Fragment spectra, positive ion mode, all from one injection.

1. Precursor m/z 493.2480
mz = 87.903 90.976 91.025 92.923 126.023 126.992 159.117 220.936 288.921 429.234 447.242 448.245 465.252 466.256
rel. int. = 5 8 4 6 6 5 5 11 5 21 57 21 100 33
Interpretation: Mass differences fit CO to 465.252, CH2O2 to 447.242, CH2O2 + H2O to 429.234. Low-mass fragments fit 159.117 C12H15+. Observed at 236 s.

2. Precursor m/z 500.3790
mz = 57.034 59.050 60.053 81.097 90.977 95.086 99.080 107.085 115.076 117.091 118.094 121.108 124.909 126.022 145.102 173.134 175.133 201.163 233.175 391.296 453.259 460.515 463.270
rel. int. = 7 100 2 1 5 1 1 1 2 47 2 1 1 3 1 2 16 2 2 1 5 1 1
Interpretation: [M+NH4]+ of C24H50O9, probably PPG (8), CC(O)COC(C)COC(C)COC(C)COC(C)COC(C)COC(C)COC(C)CO. Likely class: Organooxygen compounds. Observed at 239 s.
Annotated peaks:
  57.034 C3H5O+
  59.050 C3H7O+
  117.091 C6H13O2+
  175.133 C9H19O3+
Structure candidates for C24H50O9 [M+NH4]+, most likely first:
  PPG (8), CC(O)COC(C)COC(C)COC(C)COC(C)COC(C)COC(C)COC(C)CO, p=0.71
  CC(O)COC(C)COC(C)COC(C)COCC(C)OCC(C)OCC(C)OCC(C)O, p=0.06
  other, p=0.23

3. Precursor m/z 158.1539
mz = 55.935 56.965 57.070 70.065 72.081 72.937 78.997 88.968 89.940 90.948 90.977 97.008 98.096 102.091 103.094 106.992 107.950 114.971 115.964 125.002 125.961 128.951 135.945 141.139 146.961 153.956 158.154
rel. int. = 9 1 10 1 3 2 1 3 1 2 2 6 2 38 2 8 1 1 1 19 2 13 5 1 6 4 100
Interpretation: Likely formula C9H19NO ([M+H]+, ion C9H20NO+). Observed at 239 s.

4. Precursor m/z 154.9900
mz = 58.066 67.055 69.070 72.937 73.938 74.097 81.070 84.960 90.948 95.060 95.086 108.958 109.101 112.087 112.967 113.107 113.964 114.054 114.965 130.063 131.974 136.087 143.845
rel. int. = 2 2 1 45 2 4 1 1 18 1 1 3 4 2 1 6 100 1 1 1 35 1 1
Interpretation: Reads as inorganic or metal-containing ion. Observed at 240 s.

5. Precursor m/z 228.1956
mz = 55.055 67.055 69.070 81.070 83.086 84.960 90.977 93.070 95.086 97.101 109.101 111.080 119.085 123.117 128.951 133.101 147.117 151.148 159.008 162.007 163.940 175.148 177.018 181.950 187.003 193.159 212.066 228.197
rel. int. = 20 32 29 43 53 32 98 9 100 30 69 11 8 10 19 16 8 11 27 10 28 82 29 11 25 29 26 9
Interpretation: Ion formula probably C13H26NO2+. Observed at 241 s.
Annotated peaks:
  55.055 C4H7+
  67.055 C5H7+
  69.070 C5H9+
  81.070 C6H9+
  83.086 C6H11+
  93.070 C7H9+
  95.086 C7H11+
  97.101 C7H13+
  109.101 C8H13+
  111.080 C7H11O+
  119.085 C9H11+
  123.117 C9H15+
  133.101 C10H13+
  147.117 C11H15+
  151.148 C11H19+
  175.148 C13H19+
  193.159 C13H21O+
  228.197 C13H26NO2+ precursor

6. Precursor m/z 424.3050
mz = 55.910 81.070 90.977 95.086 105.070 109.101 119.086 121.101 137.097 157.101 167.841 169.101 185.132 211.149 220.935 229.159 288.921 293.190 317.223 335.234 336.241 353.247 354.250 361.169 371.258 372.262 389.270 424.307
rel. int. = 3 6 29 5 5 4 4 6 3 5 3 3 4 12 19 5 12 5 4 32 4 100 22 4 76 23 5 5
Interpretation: Tentatively 7-Ketodeoxycholic acid, CC(CCC(=O)O)C1CCC2C3C(=O)CC4CC(O)CCC4(C)C3CC(O)C12C (C24H38O5, [M+NH4]+). Likely class: Steroids and steroid derivatives. Observed at 241 s.
Annotated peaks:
  81.070 C6H9+
  95.086 C7H11+
  105.070 C8H9+
  109.101 C8H13+
  119.086 C9H11+
  121.101 C9H13+
  157.101 C12H13+
  185.132 C14H17+
  211.149 C16H19+
  229.159 C16H21O+
  293.190 C21H25O+
  335.234 C24H31O+
  353.247 C24H33O2+
  371.258 C24H35O3+
  389.270 C24H37O4+
  424.307 C24H42NO5+ precursor
Structure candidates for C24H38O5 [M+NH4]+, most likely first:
  7-Ketodeoxycholic acid, CC(CCC(=O)O)C1CCC2C3C(=O)CC4CC(O)CCC4(C)C3CC(O)C12C, p=0.53
  CC(CCC(=O)O)C1CCC2C3C(O)CC4CC(O)CCC4(C)C3C(=O)CC12C, p=0.04
  other, p=0.43

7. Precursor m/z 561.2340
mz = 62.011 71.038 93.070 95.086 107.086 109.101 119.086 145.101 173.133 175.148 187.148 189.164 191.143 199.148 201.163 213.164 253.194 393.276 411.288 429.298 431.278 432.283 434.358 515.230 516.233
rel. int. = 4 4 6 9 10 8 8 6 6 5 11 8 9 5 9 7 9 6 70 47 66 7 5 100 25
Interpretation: Candidate ion formulas, none certain: C30H41O6S2+ 0.27. Mass differences fit CH2O2 to 515.230. Low-mass fragments fit 173.133 C13H17+, 145.101 C11H13+, 119.086 C9H11+, 109.101 C8H13+, 107.086 C8H11+, 95.086 C7H11+, 93.070 C7H9+. Observed at 243 s.

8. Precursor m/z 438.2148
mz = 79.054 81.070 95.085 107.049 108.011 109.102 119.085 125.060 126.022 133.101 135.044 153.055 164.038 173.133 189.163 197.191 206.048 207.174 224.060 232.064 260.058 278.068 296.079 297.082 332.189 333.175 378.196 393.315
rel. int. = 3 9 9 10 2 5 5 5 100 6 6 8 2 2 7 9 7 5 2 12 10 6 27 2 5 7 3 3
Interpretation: Candidate ion formulas, none certain: C19H36NO8S+ 0.20. Low-mass fragments fit 133.101 C10H13+, 109.102 C8H13+, 95.085 C7H11+, 81.070 C6H9+. Observed at 244 s.

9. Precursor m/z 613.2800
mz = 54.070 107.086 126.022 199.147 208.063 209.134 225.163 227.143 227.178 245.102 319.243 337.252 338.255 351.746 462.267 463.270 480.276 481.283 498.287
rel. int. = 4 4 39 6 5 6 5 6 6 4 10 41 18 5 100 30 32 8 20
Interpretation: [M+NH4]+ of C26H45NO10S2; a weak lead is 3-Sulfocholyltaurine, CC(CCC(=O)NCCS(=O)(=O)O)C1CCC2C3C(O)CC4CC(OS(=O)(=O)O)CCC4(C)C3CC(O)C12C or something close to it. Likely class: Steroids and steroid derivatives. Observed at 245 s.
Annotated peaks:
  107.086 C8H11+
  126.022 C2H8NO3S+
  199.147 C15H19+
  208.063 C7H14NO4S+
  209.134 C16H17+
  225.163 C17H21+
  227.143 C16H19O+
  227.178 C17H23+
  462.267 C22H40NO9+
  481.283 C23H45O8S+
Structure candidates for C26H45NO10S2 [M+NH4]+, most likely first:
  3-Sulfocholyltaurine, CC(CCC(=O)NCCS(=O)(=O)O)C1CCC2C3C(O)CC4CC(OS(=O)(=O)O)CCC4(C)C3CC(O)C12C, p=0.28
  CC(CCC(=O)NCCS(=O)(=O)O)C1CCC2C3C(OS(=O)(=O)O)CC4CC(O)CCC4(C)C3CC(O)C12C, p=0.14
  CC(CCC(=O)NCCS(=O)(=O)O)C1CCC2C3C(O)CC4CC(O)CCC4(C)C3CC(OS(=O)(=O)O)C12C (in silico), p=0.03
  other, p=0.55

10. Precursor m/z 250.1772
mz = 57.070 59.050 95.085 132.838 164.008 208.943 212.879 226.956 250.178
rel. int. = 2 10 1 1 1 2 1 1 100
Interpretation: Ion formula probably C13H25NNaO2+. This ion alone may not settle the call. Observed at 245 s.
Annotated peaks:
  57.070 C4H9+
  59.050 C3H7O+
  95.085 C7H11+
  250.178 C13H25NNaO2+ precursor

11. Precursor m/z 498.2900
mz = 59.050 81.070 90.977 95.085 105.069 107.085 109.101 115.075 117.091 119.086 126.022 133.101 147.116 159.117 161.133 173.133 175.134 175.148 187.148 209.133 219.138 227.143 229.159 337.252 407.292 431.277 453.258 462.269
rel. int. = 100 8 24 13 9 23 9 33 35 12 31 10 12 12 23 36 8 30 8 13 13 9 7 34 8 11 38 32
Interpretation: Ion formula probably C26H44NO6S+. Likely class: Steroids and steroid derivatives. Observed at 246 s.
Annotated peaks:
  59.050 C3H7O+
  81.070 C6H9+
  95.085 C7H11+
  105.069 C8H9+
  107.085 C8H11+
  109.101 C8H13+
  115.075 C6H11O2+
  117.091 C6H13O2+
  119.086 C9H11+
  126.022 C2H8NO3S+
  133.101 C10H13+
  147.116 C11H15+
  159.117 C12H15+
  161.133 C12H17+
  173.133 C13H17+
  175.134 C9H19O3+
  175.148 C13H19+
  187.148 C14H19+
  209.133 C16H17+
  219.138 C14H19O2+
  227.143 C16H19O+
  229.159 C16H21O+
  337.252 C24H33O+
  431.277 C26H39O5+
  462.269 C26H40NO4S+

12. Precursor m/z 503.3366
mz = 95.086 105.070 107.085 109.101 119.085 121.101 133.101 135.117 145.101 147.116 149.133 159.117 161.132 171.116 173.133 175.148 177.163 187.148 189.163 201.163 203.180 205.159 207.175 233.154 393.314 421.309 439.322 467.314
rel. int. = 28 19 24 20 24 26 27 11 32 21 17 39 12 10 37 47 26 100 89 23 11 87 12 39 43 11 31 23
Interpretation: Likely formula C30H46O6 ([M+H]+, ion C30H47O6+). This scan alone may not settle the call. Observed at 247 s.
Annotated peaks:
  95.086 C7H11+
  105.070 C8H9+
  107.085 C8H11+
  109.101 C8H13+
  119.085 C9H11+
  121.101 C9H13+
  133.101 C10H13+
  135.117 C10H15+
  145.101 C11H13+
  147.116 C11H15+
  149.133 C11H17+
  159.117 C12H15+
  161.132 C12H17+
  171.116 C13H15+
  173.133 C13H17+
  175.148 C13H19+
  177.163 C13H21+
  187.148 C14H19+
  189.163 C14H21+
  201.163 C15H21+
  203.180 C15H23+
  205.159 C14H21O+
  207.175 C14H23O+
  233.154 C15H21O2+
  393.314 C28H41O+
  421.309 C29H41O2+
  439.322 C29H43O3+
  467.314 C30H43O4+
Structure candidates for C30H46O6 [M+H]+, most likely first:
  Medicagenic acid, CC1(C)CCC2(C(=O)O)CCC3(C)C(=CCC4C5(C)CC(O)C(O)C(C)(C(=O)O)C5CCC43C)C2C1, p=0.07
  ilexgeninA, CC1CCC2(C(=O)O)CCC3(C)C(=CCC4C5(C)CCC(O)C(C)(C(=O)O)C5CCC43C)C2C1(C)O, p=0.03
  16-Hydroxygypsogenic acid, CC1(C)CCC2(C(=O)O)C(O)CC3(C)C(=CCC4C5(C)CCC(O)C(C)(C(=O)O)C5CCC43C)C2C1, p=0.03
  other, p=0.87

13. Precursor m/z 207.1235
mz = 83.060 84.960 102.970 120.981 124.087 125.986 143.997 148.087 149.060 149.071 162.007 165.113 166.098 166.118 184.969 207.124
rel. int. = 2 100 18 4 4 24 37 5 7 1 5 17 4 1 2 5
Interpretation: Ion formula probably C10H15N4O+. The call may need more than this one scan. Much of the strong signal is not assigned to this ion. Observed at 248 s.

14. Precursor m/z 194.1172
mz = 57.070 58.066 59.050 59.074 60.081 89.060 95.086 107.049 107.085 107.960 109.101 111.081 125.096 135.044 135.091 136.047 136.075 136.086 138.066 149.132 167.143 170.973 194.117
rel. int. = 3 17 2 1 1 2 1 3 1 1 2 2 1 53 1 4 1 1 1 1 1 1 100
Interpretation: Likely formula C11H16NO2 ([M]+, ion C11H16NO2+). Observed at 249 s.
Annotated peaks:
  57.070 C4H9+
  58.066 C3H8N+
  107.049 C7H7O+
  109.101 C8H13+
  135.044 C8H7O2+
  194.117 C11H16NO2+ precursor
Structure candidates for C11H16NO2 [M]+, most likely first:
  (4-carboxyphenyl)methyl-trimethylazanium, C[N+](C)(C)Cc1ccc(C(=O)O)cc1, p=0.56
  (3-carboxyphenyl)methyl-trimethylazanium, C[N+](C)(C)Cc1cccc(C(=O)O)c1, p=0.06
  other, p=0.38

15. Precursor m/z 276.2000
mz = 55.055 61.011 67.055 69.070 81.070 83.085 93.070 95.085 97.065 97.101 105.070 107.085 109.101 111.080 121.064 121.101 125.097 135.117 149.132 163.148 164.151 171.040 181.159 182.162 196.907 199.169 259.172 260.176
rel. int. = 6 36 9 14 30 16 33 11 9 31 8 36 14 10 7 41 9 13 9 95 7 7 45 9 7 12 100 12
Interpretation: Ion formula probably C14H30NO2S+. This scan alone may not settle the call. Observed at 249 s.
Annotated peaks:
  55.055 C4H7+
  61.011 C2H5S+
  67.055 C5H7+
  69.070 C5H9+
  81.070 C6H9+
  83.085 C6H11+
  93.070 C7H9+
  95.085 C7H11+
  97.065 C6H9O+
  97.101 C7H13+
  105.070 C8H9+
  107.085 C8H11+
  109.101 C8H13+
  111.080 C7H11O+
  121.064 C8H9O+
  121.101 C9H13+
  125.097 C8H13O+
  135.117 C10H15+
  149.132 C11H17+
  163.148 C12H19+
  181.159 C12H21O+
  199.169 C12H23O2+
  259.172 C14H27O2S+

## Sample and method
Organism or sample type: Mus musculus
MS platform: Q Exactive
Preparation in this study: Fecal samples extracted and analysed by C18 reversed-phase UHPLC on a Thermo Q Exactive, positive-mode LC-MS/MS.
This injection: latitude and longitude as deposited: 42.06 N, 87.67 W; method: C18 RP UHPLC, Q Exactive, positive mode; material: feces; medium: high-fat diet; treatment: control (no sleep disruption); time: before sleep disruption; strain: C57BL/6N
Data set: ONR MouseStudy
Keywords: Sleep Disruption
